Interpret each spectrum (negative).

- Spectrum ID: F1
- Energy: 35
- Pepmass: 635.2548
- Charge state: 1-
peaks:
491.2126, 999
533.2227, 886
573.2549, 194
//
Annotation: Formula candidates: C33H39N4O7S- 0.14. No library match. Retention time: 3039 s.

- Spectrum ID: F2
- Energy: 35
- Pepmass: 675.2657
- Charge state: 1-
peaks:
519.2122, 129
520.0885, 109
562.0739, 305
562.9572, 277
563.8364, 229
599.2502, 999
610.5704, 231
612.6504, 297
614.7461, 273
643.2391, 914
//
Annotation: Tentative composition C34H43O14-. Retention time: 3058 s.

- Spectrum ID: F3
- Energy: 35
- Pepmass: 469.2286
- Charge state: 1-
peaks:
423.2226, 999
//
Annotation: Tentative composition C20H37O12-. Estimated probability 0.67. Retention time: 3072 s.
Peaks:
  423.2226 C19H35O10-

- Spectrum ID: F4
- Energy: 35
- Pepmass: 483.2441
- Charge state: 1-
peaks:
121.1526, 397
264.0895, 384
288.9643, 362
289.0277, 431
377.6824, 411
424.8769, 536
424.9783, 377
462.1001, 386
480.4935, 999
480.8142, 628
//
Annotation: Tentative composition C21H39O12-. Another ion of the same compound would help confirm this. Some main peaks are unassigned, so the spectrum may be mixed. Retention time: 3101 s.

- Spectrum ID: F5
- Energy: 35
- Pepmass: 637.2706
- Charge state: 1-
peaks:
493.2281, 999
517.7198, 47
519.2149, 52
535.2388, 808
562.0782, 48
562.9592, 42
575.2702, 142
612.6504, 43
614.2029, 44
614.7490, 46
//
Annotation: Tentative composition C28H45O16-. Estimated probability 0.70. Retention time: 3135 s.
Peaks:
  575.2702 C27H43O13-
  535.2388 C24H39O13-
  493.2281 C22H37O12-

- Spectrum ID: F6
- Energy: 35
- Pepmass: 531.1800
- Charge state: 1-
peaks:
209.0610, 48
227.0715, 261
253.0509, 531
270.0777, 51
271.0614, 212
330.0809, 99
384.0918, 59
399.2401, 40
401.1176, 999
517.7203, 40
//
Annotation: Formula candidates: C26H31N2O8S- 0.44. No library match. Retention time: 3156 s.

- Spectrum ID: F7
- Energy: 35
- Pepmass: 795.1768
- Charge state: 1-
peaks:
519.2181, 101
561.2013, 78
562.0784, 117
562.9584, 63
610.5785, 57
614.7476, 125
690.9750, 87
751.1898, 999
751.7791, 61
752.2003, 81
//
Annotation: Tentative composition C38H35O19-. Estimated probability 0.52. Retention time: 3160 s.
Peaks:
  751.1898 C37H35O17-

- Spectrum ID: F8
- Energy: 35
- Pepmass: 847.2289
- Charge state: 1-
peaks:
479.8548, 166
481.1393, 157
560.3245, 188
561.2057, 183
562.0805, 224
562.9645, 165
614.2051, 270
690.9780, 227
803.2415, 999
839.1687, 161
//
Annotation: Tentative composition C39H43O21-. Retention time: 3167 s.

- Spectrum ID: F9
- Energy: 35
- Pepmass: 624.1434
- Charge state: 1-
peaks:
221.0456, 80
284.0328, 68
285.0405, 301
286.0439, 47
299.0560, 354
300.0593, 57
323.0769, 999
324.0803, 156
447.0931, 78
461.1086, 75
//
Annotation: Tentative composition C35H27ClNO8-. Estimated probability 0.57. Retention time: 3274 s.
Peaks:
  461.1086 C34H18Cl-
  447.0931 C33H16Cl-
  323.0769 C15H15O8-
  299.0560 C16H11O6-
  285.0405 C15H9O6-
  284.0328 C12H11ClNO5-
  221.0456 C11H9O5-

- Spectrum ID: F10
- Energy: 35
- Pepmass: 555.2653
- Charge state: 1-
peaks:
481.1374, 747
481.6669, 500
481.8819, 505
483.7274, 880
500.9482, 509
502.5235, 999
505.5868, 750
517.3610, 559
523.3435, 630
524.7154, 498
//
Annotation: Tentative composition C24H43O14-. Some main peaks are unassigned, so the spectrum may be mixed. Retention time: 3344 s.

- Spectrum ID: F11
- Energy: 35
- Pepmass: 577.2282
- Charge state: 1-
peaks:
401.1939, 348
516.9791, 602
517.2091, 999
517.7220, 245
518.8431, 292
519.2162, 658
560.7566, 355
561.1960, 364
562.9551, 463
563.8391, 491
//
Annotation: Tentative composition C29H37O12-. Some main peaks are unassigned, so the spectrum may be mixed. Retention time: 3437 s.

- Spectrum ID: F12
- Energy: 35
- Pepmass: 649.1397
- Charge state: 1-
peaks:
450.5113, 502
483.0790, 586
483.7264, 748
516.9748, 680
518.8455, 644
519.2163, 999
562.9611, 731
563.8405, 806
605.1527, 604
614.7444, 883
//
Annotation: Likely inorganic or metal-containing ion. Estimated probability 0.65. Retention time: 3440 s.

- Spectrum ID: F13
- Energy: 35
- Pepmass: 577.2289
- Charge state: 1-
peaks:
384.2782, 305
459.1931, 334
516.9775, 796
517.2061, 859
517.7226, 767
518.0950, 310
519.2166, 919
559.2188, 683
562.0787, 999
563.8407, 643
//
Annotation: Tentative composition C29H37O12-. Some main peaks are unassigned, so the spectrum may be mixed. Retention time: 3492 s.

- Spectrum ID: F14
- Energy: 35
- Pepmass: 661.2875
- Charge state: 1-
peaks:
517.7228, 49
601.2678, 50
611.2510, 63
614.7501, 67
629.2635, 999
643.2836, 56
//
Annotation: Losses from the precursor: CH4O to 629.2635. Formula candidates: C35H41N4O9- 0.12. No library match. Retention time: 3507 s.

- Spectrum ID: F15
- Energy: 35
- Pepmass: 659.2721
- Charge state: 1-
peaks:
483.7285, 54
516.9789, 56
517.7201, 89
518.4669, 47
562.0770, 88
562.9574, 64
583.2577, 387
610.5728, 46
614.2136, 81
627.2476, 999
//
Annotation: Losses from the precursor: CH4O to 627.2476. Formula candidates: C35H39N4O9- 0.14. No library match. Retention time: 3527 s.

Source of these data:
Listed for the study as a whole: Petroselinum crispum, blank sample
Acquired on: LTQ-FT (Thermo Fisher Scientific)
Sample metadata: treatment: cultivation shelf grown; tissue: shoot; cultivar: Paramount; organism: Petroselinum crispum
Project: LC-MS analysis of parsley
Repository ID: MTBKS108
